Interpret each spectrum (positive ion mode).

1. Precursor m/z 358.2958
{81.0701(18) (C6H9+), 93.0699(13) (C7H9+), 95.0854(23) (C7H11+), 99.0440(17) (C5H7O2+), 107.0855(21) (C8H11+), 109.1014(14) (C8H13+), 121.1011(26), 125.0960(17), 177.1638(100) (C13H21+), 277.2153(13) (C18H29O2+ loss of C2H11NO2)}
Which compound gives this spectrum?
Ion C20H40NO4+, likely [M+NH4]+ of C20H36O4; structure open. tR 269 s.

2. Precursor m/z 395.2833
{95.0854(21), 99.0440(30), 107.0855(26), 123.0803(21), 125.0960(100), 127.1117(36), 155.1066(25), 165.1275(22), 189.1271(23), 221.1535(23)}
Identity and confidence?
Small ions: 107.0855 C8H11+, 95.0854 C7H11+. No formula scored well. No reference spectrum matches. tR 270 s.

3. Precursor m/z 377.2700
{95.0856(52) (C7H11+), 99.0441(57) (C5H7O2+), 99.0806(51) (C6H11O+), 107.0856(70) (C8H11+), 109.0649(50) (C7H9O+), 121.1011(57), 125.0961(100), 127.1116(56) (C8H15O+), 133.1013(49), 161.0959(55) (C11H13O+)}
What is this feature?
The ion is C23H37O4+. A better scan would help confirm this. tR 270 s.

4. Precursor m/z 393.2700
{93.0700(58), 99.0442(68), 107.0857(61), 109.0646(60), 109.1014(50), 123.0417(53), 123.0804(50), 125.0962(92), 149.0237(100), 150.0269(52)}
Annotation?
Small ions: 109.1014 C8H13+, 107.0857 C8H11+, 93.0700 C7H9+. No formula scored well. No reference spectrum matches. tR 275 s.

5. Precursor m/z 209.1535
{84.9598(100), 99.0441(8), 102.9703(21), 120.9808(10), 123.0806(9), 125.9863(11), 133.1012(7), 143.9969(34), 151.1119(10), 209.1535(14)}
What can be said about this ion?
Ion C13H21O2+, likely [M+H]+ of C13H20O2; structure open. Some main peaks are unassigned, so the spectrum may be mixed. tR 275 s.

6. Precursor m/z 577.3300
{67.0546(37) (C5H7+), 81.0700(49) (C6H9+), 83.0858(35) (C6H11+), 95.0856(72) (C7H11+), 97.1013(36) (C7H13+), 107.0855(32) (C8H11+), 109.1014(37) (C8H13+), 125.0961(48), 227.1280(50) (C12H19O4+), 577.3344(100) (precursor)}
Which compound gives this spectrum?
Tentative composition C30H50NaO9+. Another ion of the same compound would help confirm this. tR 284 s.

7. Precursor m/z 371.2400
{57.0704(100) (C4H9+), 83.0857(27) (C6H11+), 93.0700(67) (C7H9+), 97.1013(69) (C7H13+), 107.0856(24) (C8H11+), 109.1012(25) (C8H13+), 125.0961(81), 127.1118(50) (C8H15O+), 189.1122(59) (C9H17O4+), 371.2436(59) (precursor)}
What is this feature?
Tentative composition C20H35O6+. tR 299 s.

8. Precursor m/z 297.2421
{57.0704(58) (C4H9+), 67.0546(43) (C5H7+), 69.0702(70) (C5H9+), 71.0859(47) (C5H11+), 81.0701(90) (C6H9+), 83.0857(56) (C6H11+), 95.0856(100) (C7H11+), 97.1013(57) (C7H13+), 109.1013(71) (C8H13+), 279.2318(54) (C18H31O2+ loss of H2O)}
Which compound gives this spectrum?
A weak lead: FA 18:1;O2, C18H34O4, [M+H-H2O]+. tR 333 s.

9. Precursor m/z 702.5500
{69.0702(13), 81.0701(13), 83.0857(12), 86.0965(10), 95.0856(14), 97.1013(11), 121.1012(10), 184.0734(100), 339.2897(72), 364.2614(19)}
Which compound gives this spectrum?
Small ions: 97.1013 C7H13+, 95.0856 C7H11+, 86.0965 C5H12N+, 83.0857 C6H11+, 81.0701 C6H9+, 69.0702 C5H9+. No formula scored well. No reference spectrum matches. tR 337 s.

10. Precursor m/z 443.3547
{69.0702(8) (C5H9+), 81.0700(12) (C6H9+), 95.0855(11) (C7H11+), 109.1012(9) (C8H13+), 133.1011(8), 173.0961(11) (C12H13O+), 407.3308(15) (C29H43O+ loss of 2 H2O), 425.3476(11), 427.3213(8) (C28H43O3+ loss of CH4), 443.3535(100) (precursor)}
Best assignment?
The ion is C29H47O3+. Class: Steroids and steroid derivatives. A better scan would help confirm this. tR 339 s.

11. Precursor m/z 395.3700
{57.0704(31) (C4H9+), 71.0859(37) (C5H11+), 81.0701(82) (C6H9+), 95.0856(53) (C7H11+), 109.1013(36) (C8H13+), 133.1012(51), 145.1012(74) (C11H13+), 147.1169(47) (C11H15+), 159.1169(67) (C12H15+), 395.3679(100) (precursor)}
What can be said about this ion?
Ion C29H47+, likely [M+H-2H2O]+ of C29H50O2; structure open. Class: Steroids and steroid derivatives. tR 342 s.

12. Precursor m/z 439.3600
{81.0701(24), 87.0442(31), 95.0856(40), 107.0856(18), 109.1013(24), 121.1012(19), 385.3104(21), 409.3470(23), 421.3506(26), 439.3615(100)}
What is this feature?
Mass differences fit H2O to 421.3506. Small ions: 109.1013 C8H13+, 107.0856 C8H11+, 95.0856 C7H11+, 87.0442 C4H7O2+, 81.0701 C6H9+. No formula scored well. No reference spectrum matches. tR 344 s.

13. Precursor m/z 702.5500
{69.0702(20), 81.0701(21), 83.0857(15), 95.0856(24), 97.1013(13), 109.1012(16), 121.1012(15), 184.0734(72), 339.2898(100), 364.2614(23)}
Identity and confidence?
Small ions: 109.1012 C8H13+, 97.1013 C7H13+, 95.0856 C7H11+, 83.0857 C6H11+, 81.0701 C6H9+, 69.0702 C5H9+. No formula scored well. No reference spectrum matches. tR 349 s.

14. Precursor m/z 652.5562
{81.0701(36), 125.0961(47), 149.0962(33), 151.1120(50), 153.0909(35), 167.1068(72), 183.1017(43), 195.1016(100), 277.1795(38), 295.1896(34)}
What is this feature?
Small ions: 81.0701 C6H9+. No formula scored well. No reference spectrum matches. tR 354 s.

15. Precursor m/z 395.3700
{57.0704(45) (C4H9+), 71.0858(44) (C5H11+), 81.0701(73) (C6H9+), 95.0856(60) (C7H11+), 109.1012(47) (C8H13+), 133.1011(52), 145.1012(61) (C11H13+), 159.1170(51) (C12H15+), 377.3405(53), 395.3685(100) (precursor)}
Identity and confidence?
Ion C29H47+, likely [M+H-2H2O]+ of C29H50O2; structure open. Class: Steroids and steroid derivatives. tR 355 s.

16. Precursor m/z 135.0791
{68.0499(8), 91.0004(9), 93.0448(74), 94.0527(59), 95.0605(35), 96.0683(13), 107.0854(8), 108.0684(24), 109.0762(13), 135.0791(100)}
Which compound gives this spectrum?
Mass differences fit HCN to 108.0684, CO to 107.0854. Small ions: 107.0854 C8H11+, 95.0605 C5H7N2+, 93.0448 C5H5N2+, 68.0499 C4H6N+. No formula scored well. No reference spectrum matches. tR 356 s.

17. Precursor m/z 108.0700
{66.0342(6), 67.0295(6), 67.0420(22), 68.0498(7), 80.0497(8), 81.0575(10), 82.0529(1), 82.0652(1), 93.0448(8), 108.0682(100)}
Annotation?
Small ions: 93.0448 C5H5N2+, 80.0497 C5H6N+, 68.0498 C4H6N+, 67.0295 C3H3N2+, 66.0342 C4H4N+. No formula scored well. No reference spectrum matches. tR 362 s.

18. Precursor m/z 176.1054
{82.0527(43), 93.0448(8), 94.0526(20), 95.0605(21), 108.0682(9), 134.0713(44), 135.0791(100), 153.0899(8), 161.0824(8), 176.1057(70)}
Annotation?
No formula scored well. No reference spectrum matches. tR 363 s.

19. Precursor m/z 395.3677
{71.0859(39) (C5H11+), 81.0701(78) (C6H9+), 85.1013(35) (C6H13+), 95.0856(52) (C7H11+), 109.1012(33) (C8H13+), 133.1013(50), 145.1013(64) (C11H13+), 147.1168(40) (C11H15+), 159.1169(69) (C12H15+), 395.3687(100) (precursor)}
What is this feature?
Ion C29H47+, likely [M+H-2H2O]+ of C29H50O2; structure open. Class: Steroids and steroid derivatives. tR 368 s.

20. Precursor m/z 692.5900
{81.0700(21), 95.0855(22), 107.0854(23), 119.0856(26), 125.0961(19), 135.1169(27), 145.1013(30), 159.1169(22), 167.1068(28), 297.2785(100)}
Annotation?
Small ions: 159.1169 C12H15+, 145.1013 C11H13+, 135.1169 C10H15+, 119.0856 C9H11+, 107.0854 C8H11+, 95.0855 C7H11+, 81.0700 C6H9+. No formula scored well. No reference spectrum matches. tR 372 s.

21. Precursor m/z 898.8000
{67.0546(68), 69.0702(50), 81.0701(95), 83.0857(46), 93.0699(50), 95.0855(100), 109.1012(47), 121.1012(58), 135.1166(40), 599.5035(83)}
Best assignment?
Small ions: 135.1166 C10H15+, 109.1012 C8H13+, 95.0855 C7H11+, 93.0699 C7H9+, 83.0857 C6H11+, 81.0701 C6H9+, 69.0702 C5H9+, 67.0546 C5H7+. No formula scored well. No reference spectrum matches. tR 372 s.

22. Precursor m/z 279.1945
{81.0701(59) (C6H9+), 93.0699(44) (C7H9+), 95.0856(31) (C7H11+), 101.0596(35) (C5H9O2+), 107.0855(49) (C8H11+), 119.0856(50) (C9H11+), 125.0961(49), 135.1169(59) (C10H15+), 149.0235(100), 151.1119(46) (C10H15O+)}
What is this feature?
The ion is C17H27O3+. tR 379 s.

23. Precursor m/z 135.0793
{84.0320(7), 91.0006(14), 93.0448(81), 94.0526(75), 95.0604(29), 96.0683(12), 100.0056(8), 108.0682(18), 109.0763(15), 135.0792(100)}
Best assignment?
Tentative composition C9H11O+. May be an in-source fragment. Some main peaks are unassigned, so the spectrum may be mixed. tR 380 s.

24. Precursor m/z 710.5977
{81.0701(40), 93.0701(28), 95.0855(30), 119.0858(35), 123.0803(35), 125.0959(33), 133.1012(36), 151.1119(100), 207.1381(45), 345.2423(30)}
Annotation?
Small ions: 119.0858 C9H11+, 95.0855 C7H11+, 93.0701 C7H9+, 81.0701 C6H9+. No formula scored well. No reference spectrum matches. tR 380 s.

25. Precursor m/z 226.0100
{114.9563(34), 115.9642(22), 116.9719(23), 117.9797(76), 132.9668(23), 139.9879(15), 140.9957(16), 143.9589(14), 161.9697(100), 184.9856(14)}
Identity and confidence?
Likely inorganic or metal-containing ion. tR 381 s.

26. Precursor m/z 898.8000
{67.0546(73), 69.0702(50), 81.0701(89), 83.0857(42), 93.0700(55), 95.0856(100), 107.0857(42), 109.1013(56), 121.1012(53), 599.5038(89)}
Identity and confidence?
Small ions: 109.1013 C8H13+, 107.0857 C8H11+, 95.0856 C7H11+, 93.0700 C7H9+, 83.0857 C6H11+, 81.0701 C6H9+, 69.0702 C5H9+, 67.0546 C5H7+. No formula scored well. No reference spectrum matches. tR 383 s.

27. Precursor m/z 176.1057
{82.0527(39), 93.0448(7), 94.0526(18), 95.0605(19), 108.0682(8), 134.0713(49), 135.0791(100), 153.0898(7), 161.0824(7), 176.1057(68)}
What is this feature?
No formula scored well. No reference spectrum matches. tR 384 s.

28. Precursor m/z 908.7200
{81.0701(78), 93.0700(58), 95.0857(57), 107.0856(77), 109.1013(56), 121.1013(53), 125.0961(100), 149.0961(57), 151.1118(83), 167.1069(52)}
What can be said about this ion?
Small ions: 109.1013 C8H13+, 107.0856 C8H11+, 95.0857 C7H11+, 93.0700 C7H9+, 81.0701 C6H9+. No formula scored well. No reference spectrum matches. tR 386 s.

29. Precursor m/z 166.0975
{81.0448(5) (C4H5N2+ loss of C4H7NO), 83.0606(20) (C4H7N2+ loss of C4H5NO), 107.0606(6) (C6H7N2+ loss of C2H5NO), 122.0713(46) (C6H8N3+ loss of C2H4O), 123.0666(5), 124.0870(100) (C6H10N3+ loss of C2H2O), 125.0822(57), 138.1027(4) (C7H12N3+ loss of CO), 148.0869(10) (C8H10N3+ loss of H2O), 166.0975(42) (precursor)}
Which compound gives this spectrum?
Ion C8H12N3O+, likely [M+H]+ of C8H11N3O; structure open. tR 388 s.
Possible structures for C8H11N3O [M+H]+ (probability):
  N-[(2-methylpyrimidin-4-yl)methyl]acetamide, CC(=O)NCc1ccnc(C)n1, p=5%
  CC(=O)Cc1cnc(C)nc1N (in silico), p=5%
  Cc1ncc(CCC=O)c(N)n1 (in silico), p=3%
  other, p=87%

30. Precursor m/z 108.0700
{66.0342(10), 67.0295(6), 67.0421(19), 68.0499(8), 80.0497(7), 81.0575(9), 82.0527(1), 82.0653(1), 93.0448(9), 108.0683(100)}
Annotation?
Small ions: 93.0448 C5H5N2+, 80.0497 C5H6N+, 68.0499 C4H6N+, 67.0295 C3H3N2+, 66.0342 C4H4N+. No formula scored well. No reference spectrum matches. tR 390 s.

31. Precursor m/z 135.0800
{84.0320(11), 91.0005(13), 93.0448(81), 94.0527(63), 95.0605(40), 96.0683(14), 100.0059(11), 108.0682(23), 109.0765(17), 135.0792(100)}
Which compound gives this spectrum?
Mass differences fit HCN to 108.0682. Small ions: 95.0605 C5H7N2+, 93.0448 C5H5N2+. No formula scored well. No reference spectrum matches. tR 391 s.

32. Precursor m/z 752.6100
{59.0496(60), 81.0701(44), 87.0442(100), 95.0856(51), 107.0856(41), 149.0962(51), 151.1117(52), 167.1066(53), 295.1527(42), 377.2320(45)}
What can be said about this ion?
Small ions: 107.0856 C8H11+, 95.0856 C7H11+, 87.0442 C4H7O2+, 81.0701 C6H9+, 59.0496 C3H7O+. No formula scored well. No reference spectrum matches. tR 391 s.

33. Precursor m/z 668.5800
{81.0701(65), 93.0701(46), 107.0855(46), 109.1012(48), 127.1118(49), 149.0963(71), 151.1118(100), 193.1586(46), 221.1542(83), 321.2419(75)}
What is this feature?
Formula candidates: C40H78NO6+ (100% of fragment height). If C40H78NO6+: assigned ions: 321.2419 C20H33O3+, 221.1542 C14H21O2+, 193.1586 C13H21O+, 151.1118 C10H15O+, 149.0963 C10H13O+, 127.1118 C8H15O+, 109.1012 C8H13+, 107.0855 C8H11+, 93.0701 C7H9+, 81.0701 C6H9+. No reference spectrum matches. tR 392 s.

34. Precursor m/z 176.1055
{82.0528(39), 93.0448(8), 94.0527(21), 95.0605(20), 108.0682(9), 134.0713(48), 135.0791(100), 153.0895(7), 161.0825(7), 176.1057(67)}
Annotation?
No formula scored well. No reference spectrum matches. tR 394 s.

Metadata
Organism or sample type: Homo sapiens
Acquired on: Q Exactive
Study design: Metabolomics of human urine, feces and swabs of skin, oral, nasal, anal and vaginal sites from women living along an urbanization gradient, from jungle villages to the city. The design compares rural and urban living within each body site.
Material: arm skin
Method: C18 positive ESI, Q Exactive
Extract: ethanol-water (9:1)
Clinical group: healthy
Data set: Amerindians UrbanizationGradient
